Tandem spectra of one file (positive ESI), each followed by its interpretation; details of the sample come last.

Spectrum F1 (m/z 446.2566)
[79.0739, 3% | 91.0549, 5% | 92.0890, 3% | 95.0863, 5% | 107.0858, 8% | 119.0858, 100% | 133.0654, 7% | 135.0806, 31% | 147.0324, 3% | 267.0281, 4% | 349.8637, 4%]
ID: Main product ions: 135.0806 C9H11O+, 133.0654 C9H9O+, 119.0858 C9H11+, 107.0858 C8H11+, 95.0863 C7H11+, 91.0549 C7H7+. Ion C25H36NO6+, likely [M+NH4]+ of C25H32O6; structure open. Elutes at 49 s.
Chance of each structure for C25H32O6 [M+NH4]+: Cc1ccc(C2OC(C(O)CO)C3OC(c4ccc(C)c(C)c4)OC(C)C3O2)cc1C: 0.13 | Cc1ccc(C2OC3COC(c4ccc(C(C)C)cc4)OC3C(C(O)CO)O2)cc1C: 0.09 | Cc1ccc(C2OCC3OC(c4ccc(C(C)C)cc4)OC(C(O)CO)C3O2)cc1C: 0.05 | other: 0.73

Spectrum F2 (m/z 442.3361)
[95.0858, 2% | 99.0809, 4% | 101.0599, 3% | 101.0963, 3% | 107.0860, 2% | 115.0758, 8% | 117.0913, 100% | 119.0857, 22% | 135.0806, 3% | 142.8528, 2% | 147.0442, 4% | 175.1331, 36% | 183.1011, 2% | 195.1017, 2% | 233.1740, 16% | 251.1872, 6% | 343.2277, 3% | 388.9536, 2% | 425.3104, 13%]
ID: Fragments: 175.1331 C9H19O3+, 119.0857 C9H11+, 117.0913 C6H13O2+. [M+NH4]+ of C21H44O8; probably PPG (7), CC(O)COC(C)COC(C)COC(C)COC(C)COC(C)COC(C)CO or a near isomer. Class: Organooxygen compounds. Elutes at 46 s.
Chance of each structure for C21H44O8 [M+NH4]+: PPG (7), CC(O)COC(C)COC(C)COC(C)COC(C)COC(C)COC(C)CO: 0.37 | CC(O)COCC(C)OCC(C)OCC(C)OCC(C)OCC(C)OCC(C)O: 0.04 | other: 0.59

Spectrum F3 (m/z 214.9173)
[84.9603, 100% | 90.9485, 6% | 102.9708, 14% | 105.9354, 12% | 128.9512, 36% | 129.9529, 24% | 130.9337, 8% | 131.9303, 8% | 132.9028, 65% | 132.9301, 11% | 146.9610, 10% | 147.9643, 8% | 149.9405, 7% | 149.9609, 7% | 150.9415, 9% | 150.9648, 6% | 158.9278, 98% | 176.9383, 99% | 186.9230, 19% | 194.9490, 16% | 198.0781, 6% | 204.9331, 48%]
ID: Likely inorganic or metal-containing ion. Elutes at 67 s.

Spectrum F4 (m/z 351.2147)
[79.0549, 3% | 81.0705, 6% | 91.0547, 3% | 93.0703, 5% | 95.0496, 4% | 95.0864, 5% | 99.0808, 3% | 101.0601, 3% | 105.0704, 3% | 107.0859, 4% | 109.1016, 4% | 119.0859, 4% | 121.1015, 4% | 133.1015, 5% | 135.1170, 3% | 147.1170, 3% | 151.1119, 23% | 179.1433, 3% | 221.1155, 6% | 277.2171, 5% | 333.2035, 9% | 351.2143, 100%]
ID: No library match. Formula candidates: C18H32NaO5+ (100% of fragment height). Fragments with one fitting formula: 133.1015 C10H13+, 121.1015 C9H13+, 119.0859 C9H11+, 107.0859 C8H11+, 95.0864 C7H11+, 95.0496 C6H7O+, 93.0703 C7H9+, 81.0705 C6H9+. Elutes at 47 s.

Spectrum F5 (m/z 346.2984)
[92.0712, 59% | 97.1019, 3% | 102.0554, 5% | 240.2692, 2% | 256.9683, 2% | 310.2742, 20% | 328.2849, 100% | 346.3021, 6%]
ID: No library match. Formula: undetermined. Fragments with one fitting formula: 102.0554 C4H8NO2+, 92.0712 C3H10NO2+. Elutes at 58 s.

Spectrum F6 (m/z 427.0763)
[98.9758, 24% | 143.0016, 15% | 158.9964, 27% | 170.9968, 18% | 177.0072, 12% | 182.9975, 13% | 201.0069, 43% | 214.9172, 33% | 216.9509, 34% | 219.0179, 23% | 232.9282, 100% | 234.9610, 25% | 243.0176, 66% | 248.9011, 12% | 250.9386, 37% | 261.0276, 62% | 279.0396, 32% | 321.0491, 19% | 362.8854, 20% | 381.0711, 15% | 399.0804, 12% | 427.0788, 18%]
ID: Likely metal adduct ion. Elutes at 68 s.

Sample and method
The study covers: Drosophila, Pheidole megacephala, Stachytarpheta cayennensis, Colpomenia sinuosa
MS platform: Q Exactive
This injection: method: C18 reverse phase, positive mode, Q Exactive; latitude and longitude as deposited: 21.62 N, 158.02 W; extract: methanol-water (7:3)
Study: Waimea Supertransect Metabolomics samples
